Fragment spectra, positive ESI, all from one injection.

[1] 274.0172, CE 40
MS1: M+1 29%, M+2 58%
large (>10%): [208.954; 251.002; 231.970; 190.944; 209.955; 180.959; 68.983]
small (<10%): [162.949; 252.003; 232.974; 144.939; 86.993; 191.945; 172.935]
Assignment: Likely inorganic or metal-containing ion. Estimated probability 0.80. It comes off at 466 s.

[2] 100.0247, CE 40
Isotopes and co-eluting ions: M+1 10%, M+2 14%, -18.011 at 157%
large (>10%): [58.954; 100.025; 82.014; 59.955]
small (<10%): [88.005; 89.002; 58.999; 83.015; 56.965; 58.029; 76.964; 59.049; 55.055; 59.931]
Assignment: Reads as magnesium adduct ion (MgC2H6NO2+). This scan alone may not settle the call. Estimated probability 0.72. It comes off at 466 s.

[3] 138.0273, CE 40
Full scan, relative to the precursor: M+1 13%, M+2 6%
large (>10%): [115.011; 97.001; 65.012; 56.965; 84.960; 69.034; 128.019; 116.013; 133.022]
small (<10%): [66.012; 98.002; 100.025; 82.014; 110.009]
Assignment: Reads as magnesium adduct ion (MgC4H6N2O2+). Estimated probability 0.81. It comes off at 466 s.

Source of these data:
Source: Homo sapiens
Acquired on: Thermo Orbitrap Exploris 120
Preparation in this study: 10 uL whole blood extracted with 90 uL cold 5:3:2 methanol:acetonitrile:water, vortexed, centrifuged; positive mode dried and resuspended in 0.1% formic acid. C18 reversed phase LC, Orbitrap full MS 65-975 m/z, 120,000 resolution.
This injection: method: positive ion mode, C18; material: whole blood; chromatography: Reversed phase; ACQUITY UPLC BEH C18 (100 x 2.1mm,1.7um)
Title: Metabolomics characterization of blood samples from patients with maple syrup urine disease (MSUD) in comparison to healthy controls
